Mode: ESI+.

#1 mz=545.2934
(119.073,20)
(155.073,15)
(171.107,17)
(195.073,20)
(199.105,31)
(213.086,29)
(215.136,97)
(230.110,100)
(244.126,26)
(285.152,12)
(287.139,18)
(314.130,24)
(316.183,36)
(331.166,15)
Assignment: Tentative composition C23H41N6O9+. This scan alone may not settle the call. Retention time: 1.9 min.
Structure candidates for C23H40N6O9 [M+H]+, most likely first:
- CC(C)C(NC(=O)C1CCCN1C(=O)C(NC(=O)C(CCC(N)=O)NC(=O)C(N)C(C)O)C(C)O)C(=O)O (in silico), p=0.10
- none of these, p=0.90
Annotated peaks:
- 314.130 C8H20N5O8+
- 287.139 C16H19N2O3+
- 199.105 C4H15N4O5+
- 195.073 C4H11N4O5+

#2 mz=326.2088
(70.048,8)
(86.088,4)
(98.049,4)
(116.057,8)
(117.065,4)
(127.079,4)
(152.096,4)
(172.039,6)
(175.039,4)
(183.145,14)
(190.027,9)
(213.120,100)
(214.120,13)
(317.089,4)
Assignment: Tentative composition C16H28N3O4+. This scan alone may not settle the call. Much of the strong signal is not assigned to this ion. Retention time: 1.9 min.

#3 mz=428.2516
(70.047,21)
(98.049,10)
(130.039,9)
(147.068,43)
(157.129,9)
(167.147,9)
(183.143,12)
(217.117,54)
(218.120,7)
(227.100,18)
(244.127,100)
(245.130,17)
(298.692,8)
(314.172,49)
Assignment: Likely formula C19H33N5O6 ([M+H]+, ion C19H34N5O6+). Likely class: Polypeptides. This scan alone may not settle the call. Retention time: 1.9 min.
Structure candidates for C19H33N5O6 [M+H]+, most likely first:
- CCC(C)C(NC(=O)C(C)N)C(=O)N1CCCC1C(=O)NC(CCC(N)=O)C(=O)O (in silico), p=0.12
- CC(C)CC(NC(=O)C(C)N)C(=O)N1CCCC1C(=O)NC(CCC(N)=O)C(=O)O (in silico), p=0.08
- none of these, p=0.80
Annotated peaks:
- 314.172 C14H24N3O5+
- 227.100 C5H15N4O6+
- 217.117 C9H17N2O4+
- 130.039 C7H4N3+

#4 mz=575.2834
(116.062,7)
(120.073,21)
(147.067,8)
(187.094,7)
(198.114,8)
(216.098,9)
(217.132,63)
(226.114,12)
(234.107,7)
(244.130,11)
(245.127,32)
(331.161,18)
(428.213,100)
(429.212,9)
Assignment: Tentatively NC(=O)CCC(NC(=O)C1CCCN1C(=O)C1CCCN1C(=O)C(N)Cc1ccccc1)C(=O)NC(CO)C(=O)O or a related isomer (C27H38N6O8, [M+H]+). Likely class: Polypeptides. Retention time: 1.9 min.
Structure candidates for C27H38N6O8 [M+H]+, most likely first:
- NC(=O)CCC(NC(=O)C1CCCN1C(=O)C1CCCN1C(=O)C(N)Cc1ccccc1)C(=O)NC(CO)C(=O)O, p=0.70
- none of these, p=0.30
Annotated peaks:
- 244.130 C10H18N3O4+
- 234.107 C8H16N3O5+
- 226.114 C5H16N5O5+
- 216.098 C8H14N3O4+
- 198.114 C10H16NO3+
- 147.067 C7H7N4+

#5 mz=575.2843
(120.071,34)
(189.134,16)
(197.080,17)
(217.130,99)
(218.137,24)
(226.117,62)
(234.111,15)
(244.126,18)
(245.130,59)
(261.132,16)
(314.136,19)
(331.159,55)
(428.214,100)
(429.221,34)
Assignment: Tentatively NC(=O)CCC(NC(=O)C1CCCN1C(=O)C1CCCN1C(=O)C(N)Cc1ccccc1)C(=O)NC(CO)C(=O)O or a related isomer (C27H38N6O8, [M+H]+). Likely class: Polypeptides. This scan alone may not settle the call. Retention time: 2.0 min.
Structure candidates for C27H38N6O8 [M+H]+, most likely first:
- NC(=O)CCC(NC(=O)C1CCCN1C(=O)C1CCCN1C(=O)C(N)Cc1ccccc1)C(=O)NC(CO)C(=O)O, p=0.66
- none of these, p=0.34
Annotated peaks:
- 234.111 C13H16NO3+
- 217.130 C8H17N4O3+
- 189.134 C7H17N4O2+

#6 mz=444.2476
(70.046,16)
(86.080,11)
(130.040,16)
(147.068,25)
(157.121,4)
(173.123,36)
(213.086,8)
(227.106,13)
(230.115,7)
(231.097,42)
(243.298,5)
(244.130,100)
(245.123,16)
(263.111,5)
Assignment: Likely formula C19H33N5O7 ([M+H]+, ion C19H34N5O7+). This scan alone may not settle the call. Retention time: 2.0 min.
Structure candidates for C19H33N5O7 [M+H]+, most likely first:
- CC(C)C(NC(=O)C(N)C(C)O)C(=O)N1CCCC1C(=O)NC(CCC(N)=O)C(=O)O (in silico), p=0.06
- CCC(C)C(NC(=O)C(N)CO)C(=O)N1CCCC1C(=O)NC(CCC(N)=O)C(=O)O (in silico), p=0.04
- none of these, p=0.90
Annotated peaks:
- 263.111 C11H19O7+
- 245.123 C9H17N4O4+
- 244.130 C10H18N3O4+
- 231.097 C9H15N2O5+
- 227.106 C15H15O2+
- 213.086 C9H13N2O4+
- 130.040 C7H4N3+

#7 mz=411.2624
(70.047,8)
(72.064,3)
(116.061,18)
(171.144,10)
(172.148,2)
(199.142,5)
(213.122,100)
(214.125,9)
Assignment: Likely CC(C)C(N)C(=O)NC(C(=O)N1CCCC1C(=O)N1CCCC1C(=O)O)C(C)C or a close isomer (C20H34N4O5, [M+H]+). Likely class: Polypeptides. Retention time: 2.0 min.
Structure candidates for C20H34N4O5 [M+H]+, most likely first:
- CC(C)C(N)C(=O)NC(C(=O)N1CCCC1C(=O)N1CCCC1C(=O)O)C(C)C, p=0.76
- none of these, p=0.24
Annotated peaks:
- 199.142 C10H19N2O2+

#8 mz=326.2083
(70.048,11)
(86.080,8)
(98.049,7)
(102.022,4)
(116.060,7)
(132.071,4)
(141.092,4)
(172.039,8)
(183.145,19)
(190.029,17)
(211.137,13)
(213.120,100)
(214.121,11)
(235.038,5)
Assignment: Tentative composition C16H28N3O4+. This scan alone may not settle the call. Much of the strong signal is not assigned to this ion. Retention time: 2.0 min.

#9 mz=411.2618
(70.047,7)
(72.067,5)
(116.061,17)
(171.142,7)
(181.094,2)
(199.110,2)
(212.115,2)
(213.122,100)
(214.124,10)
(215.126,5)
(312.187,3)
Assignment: Tentatively CC(C)C(N)C(=O)NC(C(=O)N1CCCC1C(=O)N1CCCC1C(=O)O)C(C)C or a related isomer (C20H34N4O5, [M+H]+). Likely class: Polypeptides. This scan alone may not settle the call. Retention time: 2.0 min.
Structure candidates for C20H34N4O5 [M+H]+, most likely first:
- CC(C)C(N)C(=O)NC(C(=O)N1CCCC1C(=O)N1CCCC1C(=O)O)C(C)C, p=0.61
- none of these, p=0.39
Annotated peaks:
- 213.122 C10H17N2O3+

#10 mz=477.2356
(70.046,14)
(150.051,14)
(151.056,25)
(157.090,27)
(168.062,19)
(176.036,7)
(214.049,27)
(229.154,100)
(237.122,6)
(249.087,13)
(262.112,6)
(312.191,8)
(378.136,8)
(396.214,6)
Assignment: Likely formula C20H36N4O7S ([M+H]+, ion C20H37N4O7S+). This scan alone may not settle the call. Retention time: 2.1 min.
Structure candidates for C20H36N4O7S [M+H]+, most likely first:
- CCC(C)C(NC(=O)C1CCCN1C(=O)C(CCS(C)=O)NC(=O)C(N)C(C)O)C(=O)O (in silico), p=0.07
- CC(C)CC(NC(=O)C1CCCN1C(=O)C(CCS(C)=O)NC(=O)C(N)C(C)O)C(=O)O (in silico), p=0.03
- none of these, p=0.90
Annotated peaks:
- 312.191 C15H26N3O4+
- 262.112 C11H20NO4S+
- 229.154 C11H21N2O3+
- 168.062 C3H10N3O5+
- 150.051 C3H8N3O4+

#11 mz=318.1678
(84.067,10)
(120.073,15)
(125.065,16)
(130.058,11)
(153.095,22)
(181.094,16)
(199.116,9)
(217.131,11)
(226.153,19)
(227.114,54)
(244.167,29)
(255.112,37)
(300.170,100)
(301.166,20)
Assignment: Tentative composition C18H24NO4+. This scan alone may not settle the call. Much of the strong signal is not assigned to this ion. Retention time: 2.1 min.

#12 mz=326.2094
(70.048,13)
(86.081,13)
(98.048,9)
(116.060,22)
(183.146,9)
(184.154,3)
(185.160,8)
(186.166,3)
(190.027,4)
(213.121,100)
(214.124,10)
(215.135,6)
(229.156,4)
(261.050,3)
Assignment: Tentative composition C16H28N3O4+. This scan alone may not settle the call. Retention time: 2.1 min.
Structure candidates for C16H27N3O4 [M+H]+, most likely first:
- Ile-Pro-Pro, CCC(C)C(N)C(=O)N1CCCC1C(=O)N1CCCC1C(=O)O, p=0.23
- Leu-Pro-Pro, CC(C)CC(N)C(=O)N1CCCC1C(=O)N1CCCC1C(=O)O, p=0.08
- none of these, p=0.69
Annotated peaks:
- 229.156 C11H21N2O3+ (loss of C5H7NO)
- 213.121 C10H17N2O3+

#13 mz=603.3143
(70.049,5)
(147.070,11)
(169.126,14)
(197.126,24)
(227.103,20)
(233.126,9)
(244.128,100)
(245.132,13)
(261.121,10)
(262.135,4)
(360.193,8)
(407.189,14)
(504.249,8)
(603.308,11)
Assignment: Likely CC(C)C(N)C(=O)N1CCCC1C(=O)NC(Cc1ccc(O)cc1)C(=O)N1CCCC1C(=O)NC(CCC(N)=O)C(=O)O or a close isomer (C29H42N6O8, [M+H]+). Likely class: Polypeptides. Retention time: 2.1 min.
Structure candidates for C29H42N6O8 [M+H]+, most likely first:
- CC(C)C(N)C(=O)N1CCCC1C(=O)NC(Cc1ccc(O)cc1)C(=O)N1CCCC1C(=O)NC(CCC(N)=O)C(=O)O, p=0.74
- none of these, p=0.26
Annotated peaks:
- 603.308 precursor
- 504.249 C24H34N5O7+ (loss of C5H9NO)
- 244.128 C10H18N3O4+
- 197.126 C5H17N4O4+

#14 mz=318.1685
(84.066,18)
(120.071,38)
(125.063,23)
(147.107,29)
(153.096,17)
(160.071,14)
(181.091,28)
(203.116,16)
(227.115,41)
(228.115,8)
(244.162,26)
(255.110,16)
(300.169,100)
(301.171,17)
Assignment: Tentative composition C18H24NO4+. This scan alone may not settle the call. Much of the strong signal is not assigned to this ion. Retention time: 2.1 min.

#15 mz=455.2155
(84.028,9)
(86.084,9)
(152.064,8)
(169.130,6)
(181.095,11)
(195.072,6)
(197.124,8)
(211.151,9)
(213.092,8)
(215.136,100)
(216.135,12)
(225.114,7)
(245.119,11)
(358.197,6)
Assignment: The ion is C20H31N4O8+. This scan alone may not settle the call. Much of the strong signal is not assigned to this ion. Retention time: 2.1 min.

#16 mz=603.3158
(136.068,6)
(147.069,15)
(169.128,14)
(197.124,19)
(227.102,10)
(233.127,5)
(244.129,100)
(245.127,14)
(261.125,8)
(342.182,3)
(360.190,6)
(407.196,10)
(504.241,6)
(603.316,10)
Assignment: Likely CC(C)C(N)C(=O)N1CCCC1C(=O)NC(Cc1ccc(O)cc1)C(=O)N1CCCC1C(=O)NC(CCC(N)=O)C(=O)O or a close isomer (C29H42N6O8, [M+H]+). Likely class: Polypeptides. Retention time: 2.1 min.
Structure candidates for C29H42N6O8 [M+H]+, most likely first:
- CC(C)C(N)C(=O)N1CCCC1C(=O)NC(Cc1ccc(O)cc1)C(=O)N1CCCC1C(=O)NC(CCC(N)=O)C(=O)O, p=0.77
- none of these, p=0.23
Annotated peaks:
- 603.316 precursor
- 504.241 C24H34N5O7+ (loss of C5H9NO)
- 245.127 C14H17N2O2+
- 244.129 C10H18N3O4+
- 233.127 C13H17N2O2+
- 197.124 C5H17N4O4+

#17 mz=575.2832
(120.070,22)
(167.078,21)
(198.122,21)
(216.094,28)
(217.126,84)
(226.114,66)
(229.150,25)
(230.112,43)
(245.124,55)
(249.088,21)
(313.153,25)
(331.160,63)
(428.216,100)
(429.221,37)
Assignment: Tentative composition C27H39N6O8+. This scan alone may not settle the call. Retention time: 2.1 min.
Structure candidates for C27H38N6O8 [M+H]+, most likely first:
- NC(=O)CCC(NC(=O)C1CCCN1C(=O)C1CCCN1C(=O)C(N)Cc1ccccc1)C(=O)NC(CO)C(=O)O, p=0.25
- none of these, p=0.75
Annotated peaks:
- 245.124 C9H17N4O4+
- 230.112 C9H16N3O4+
- 226.114 C5H16N5O5+

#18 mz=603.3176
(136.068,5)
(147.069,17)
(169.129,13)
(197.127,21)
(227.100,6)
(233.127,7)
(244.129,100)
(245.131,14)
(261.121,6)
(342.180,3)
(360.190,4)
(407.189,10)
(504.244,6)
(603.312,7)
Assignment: Likely CC(C)C(N)C(=O)N1CCCC1C(=O)NC(Cc1ccc(O)cc1)C(=O)N1CCCC1C(=O)NC(CCC(N)=O)C(=O)O or a close isomer (C29H42N6O8, [M+H]+). Likely class: Polypeptides. Retention time: 2.1 min.
Structure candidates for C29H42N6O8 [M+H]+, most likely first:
- CC(C)C(N)C(=O)N1CCCC1C(=O)NC(Cc1ccc(O)cc1)C(=O)N1CCCC1C(=O)NC(CCC(N)=O)C(=O)O, p=0.78
- none of these, p=0.22
Annotated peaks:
- 603.312 precursor
- 504.244 C24H34N5O7+ (loss of C5H9NO)
- 244.129 C10H18N3O4+
- 233.127 C13H17N2O2+

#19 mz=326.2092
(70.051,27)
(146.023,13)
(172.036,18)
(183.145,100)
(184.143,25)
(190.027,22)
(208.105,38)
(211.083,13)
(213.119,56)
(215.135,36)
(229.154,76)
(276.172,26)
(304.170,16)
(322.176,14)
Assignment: Tentative composition C16H28N3O4+. This scan alone may not settle the call. Retention time: 2.2 min.

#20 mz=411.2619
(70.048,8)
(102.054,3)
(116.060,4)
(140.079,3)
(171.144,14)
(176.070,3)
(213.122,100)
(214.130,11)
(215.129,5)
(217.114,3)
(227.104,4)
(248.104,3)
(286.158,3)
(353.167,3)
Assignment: Tentatively CC(C)C(N)C(=O)NC(C(=O)N1CCCC1C(=O)N1CCCC1C(=O)O)C(C)C or a related isomer (C20H34N4O5, [M+H]+). Likely class: Polypeptides. This scan alone may not settle the call. Retention time: 2.2 min.
Structure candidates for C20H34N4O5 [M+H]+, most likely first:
- CC(C)C(N)C(=O)NC(C(=O)N1CCCC1C(=O)N1CCCC1C(=O)O)C(C)C, p=0.62
- none of these, p=0.38
Annotated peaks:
- 213.122 C10H17N2O3+

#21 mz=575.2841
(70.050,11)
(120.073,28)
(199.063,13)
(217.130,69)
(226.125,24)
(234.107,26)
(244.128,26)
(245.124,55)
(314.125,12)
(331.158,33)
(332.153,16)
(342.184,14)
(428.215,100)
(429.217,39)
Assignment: Tentatively NC(=O)CCC(NC(=O)C1CCCN1C(=O)C1CCCN1C(=O)C(N)Cc1ccccc1)C(=O)NC(CO)C(=O)O or a related isomer (C27H38N6O8, [M+H]+). Likely class: Polypeptides. This scan alone may not settle the call. Retention time: 2.2 min.
Structure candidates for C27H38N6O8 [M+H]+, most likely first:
- NC(=O)CCC(NC(=O)C1CCCN1C(=O)C1CCCN1C(=O)C(N)Cc1ccccc1)C(=O)NC(CO)C(=O)O, p=0.69
- none of these, p=0.31
Annotated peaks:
- 245.124 C9H17N4O4+
- 234.107 C8H16N3O5+
- 226.125 C15H16NO+
- 217.130 C8H17N4O3+

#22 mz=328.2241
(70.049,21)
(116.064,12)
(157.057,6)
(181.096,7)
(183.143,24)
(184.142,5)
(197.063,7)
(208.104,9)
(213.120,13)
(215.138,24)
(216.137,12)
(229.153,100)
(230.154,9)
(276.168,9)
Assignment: Tentative composition C16H30N3O4+. This scan alone may not settle the call. Retention time: 2.2 min.
Structure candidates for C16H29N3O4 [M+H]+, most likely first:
- CCC(C)C(NC(=O)C1CCCN1C(=O)C(N)C(C)C)C(=O)O, p=0.10
- Diprotin B, CC(C)CC(NC(=O)C1CCCN1C(=O)C(N)C(C)C)C(=O)O, p=0.10
- Ile-Pro-Val, CCC(C)C(N)C(=O)N1CCCC1C(=O)NC(C(=O)O)C(C)C, p=0.08
- none of these, p=0.72
Annotated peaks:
- 276.168 C15H22N3O2+ (loss of CH8O2)
- 229.153 C11H21N2O3+ (loss of C5H9NO)
- 215.138 C10H19N2O3+
- 181.096 C9H13N2O2+

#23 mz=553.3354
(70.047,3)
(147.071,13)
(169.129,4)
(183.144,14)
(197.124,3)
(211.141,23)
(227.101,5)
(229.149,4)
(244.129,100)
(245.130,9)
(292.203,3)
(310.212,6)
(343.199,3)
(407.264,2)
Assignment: Tentatively CC(C)CC(N)C(=O)N1CCCC1C(=O)NC(C(=O)N1CCCC1C(=O)NC(CCC(N)=O)C(=O)O)C(C)C or a related isomer (C26H44N6O7, [M+H]+). Retention time: 2.2 min.
Structure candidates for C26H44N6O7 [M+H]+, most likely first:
- CC(C)CC(N)C(=O)N1CCCC1C(=O)NC(C(=O)N1CCCC1C(=O)NC(CCC(N)=O)C(=O)O)C(C)C, p=0.52
- CCC(C)C(N)C(=O)N1CCCC1C(=O)NC(C(=O)N1CCCC1C(=O)NC(CCC(N)=O)C(=O)O)C(C)C (in silico), p=0.07
- none of these, p=0.41
Annotated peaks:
- 310.212 C16H28N3O3+
- 244.129 C10H18N3O4+
- 211.141 C6H19N4O4+

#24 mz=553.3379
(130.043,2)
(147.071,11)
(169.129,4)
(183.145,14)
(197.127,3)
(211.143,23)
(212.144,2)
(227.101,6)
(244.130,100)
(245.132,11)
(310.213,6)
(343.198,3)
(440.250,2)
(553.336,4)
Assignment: Tentative composition C26H45N6O7+. This scan alone may not settle the call. Retention time: 2.2 min.
Annotated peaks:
- 553.336 precursor
- 244.130 C10H18N3O4+
- 211.143 C11H19N2O2+

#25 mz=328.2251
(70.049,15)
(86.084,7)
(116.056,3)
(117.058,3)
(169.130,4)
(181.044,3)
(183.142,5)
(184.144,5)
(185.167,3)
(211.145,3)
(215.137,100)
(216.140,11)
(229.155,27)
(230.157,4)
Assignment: Tentative composition C16H30N3O4+. This scan alone may not settle the call. Retention time: 2.3 min.
Structure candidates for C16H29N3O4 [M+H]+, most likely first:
- Ile-Pro-Val, CCC(C)C(N)C(=O)N1CCCC1C(=O)NC(C(=O)O)C(C)C, p=0.17
- Leu-Pro-Val, CC(C)CC(N)C(=O)N1CCCC1C(=O)NC(C(=O)O)C(C)C, p=0.05
- CCC(C)C(NC(=O)C1CCCN1C(=O)C(N)C(C)C)C(=O)O, p=0.03
- none of these, p=0.75
Annotated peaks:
- 229.155 C11H21N2O3+ (loss of C5H9NO)
- 215.137 C10H19N2O3+
- 184.144 C9H18N3O+

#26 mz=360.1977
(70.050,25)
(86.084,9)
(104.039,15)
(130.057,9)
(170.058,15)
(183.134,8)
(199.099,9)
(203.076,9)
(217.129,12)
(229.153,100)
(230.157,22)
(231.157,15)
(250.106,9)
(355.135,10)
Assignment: Tentative composition C16H30N3O4S+. This scan alone may not settle the call. Retention time: 2.3 min.
Structure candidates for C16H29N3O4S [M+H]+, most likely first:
- Met-Pro-Ile, CCC(C)C(NC(=O)C1CCCN1C(=O)C(N)CCSC)C(=O)O, p=0.19
- CSCCC(N)C(=O)N1CCC(C(=O)NC(C(=O)O)C(C)C)CC1, p=0.10
- Met-Pro-Leu, CSCCC(N)C(=O)N1CCCC1C(=O)NC(CC(C)C)C(=O)O, p=0.06
- CSCCC(N)C(=O)NCC1CCC(C(=O)NC(C)C(=O)O)CC1, p=0.03
- none of these, p=0.62
Annotated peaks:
- 229.153 C11H21N2O3+

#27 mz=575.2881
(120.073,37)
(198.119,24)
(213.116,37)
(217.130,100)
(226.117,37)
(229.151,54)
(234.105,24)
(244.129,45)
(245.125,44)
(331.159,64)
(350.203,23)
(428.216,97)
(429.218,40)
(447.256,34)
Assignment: Tentatively NC(=O)CCC(NC(=O)C1CCCN1C(=O)C1CCCN1C(=O)C(N)Cc1ccccc1)C(=O)NC(CO)C(=O)O or a related isomer (C27H38N6O8, [M+H]+). Likely class: Polypeptides. This scan alone may not settle the call. Retention time: 2.3 min.
Structure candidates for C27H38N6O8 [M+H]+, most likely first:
- NC(=O)CCC(NC(=O)C1CCCN1C(=O)C1CCCN1C(=O)C(N)Cc1ccccc1)C(=O)NC(CO)C(=O)O, p=0.69
- none of these, p=0.31
Annotated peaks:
- 350.203 C13H28N5O6+
- 245.125 C9H17N4O4+
- 244.129 C10H18N3O4+
- 234.105 C15H12N3+
- 217.130 C8H17N4O3+

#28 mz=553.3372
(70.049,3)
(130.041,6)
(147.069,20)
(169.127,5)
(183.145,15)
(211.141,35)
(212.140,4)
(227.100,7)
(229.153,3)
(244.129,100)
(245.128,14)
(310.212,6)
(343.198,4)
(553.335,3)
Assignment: Tentatively CC(C)CC(N)C(=O)N1CCCC1C(=O)NC(C(=O)N1CCCC1C(=O)NC(CCC(N)=O)C(=O)O)C(C)C or a related isomer (C26H44N6O7, [M+H]+). Retention time: 2.3 min.
Structure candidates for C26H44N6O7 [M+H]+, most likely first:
- CC(C)CC(N)C(=O)N1CCCC1C(=O)NC(C(=O)N1CCCC1C(=O)NC(CCC(N)=O)C(=O)O)C(C)C, p=0.51
- CCC(C)C(N)C(=O)N1CCCC1C(=O)NC(C(=O)N1CCCC1C(=O)NC(CCC(N)=O)C(=O)O)C(C)C (in silico), p=0.07
- none of these, p=0.42
Annotated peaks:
- 553.335 precursor
- 245.128 C14H17N2O2+
- 244.129 C10H18N3O4+
- 211.141 C6H19N4O4+

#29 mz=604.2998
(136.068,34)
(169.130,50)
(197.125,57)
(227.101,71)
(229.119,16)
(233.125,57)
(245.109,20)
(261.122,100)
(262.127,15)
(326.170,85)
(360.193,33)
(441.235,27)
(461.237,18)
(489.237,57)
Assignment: Likely beta-casochemotide-1, CC(C)C(NC(=O)C1CCCN1C(=O)C(N)Cc1ccc(O)cc1)C(=O)NC(CCC(=O)O)C(=O)N1CCCC1C(=O)O or a close isomer (C29H41N5O9, [M+H]+). Likely class: Polypeptides. Retention time: 2.3 min.
Structure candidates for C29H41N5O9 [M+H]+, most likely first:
- beta-casochemotide-1, CC(C)C(NC(=O)C1CCCN1C(=O)C(N)Cc1ccc(O)cc1)C(=O)NC(CCC(=O)O)C(=O)N1CCCC1C(=O)O, p=0.72
- none of these, p=0.28
Annotated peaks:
- 489.237 C24H33N4O7+
- 461.237 C23H33N4O6+
- 233.125 C8H17N4O4+
- 229.119 C10H17N2O4+
- 197.125 C5H17N4O4+

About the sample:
Organism: Pseudomonas aeruginosa
MS platform: microTOF LC
Preparation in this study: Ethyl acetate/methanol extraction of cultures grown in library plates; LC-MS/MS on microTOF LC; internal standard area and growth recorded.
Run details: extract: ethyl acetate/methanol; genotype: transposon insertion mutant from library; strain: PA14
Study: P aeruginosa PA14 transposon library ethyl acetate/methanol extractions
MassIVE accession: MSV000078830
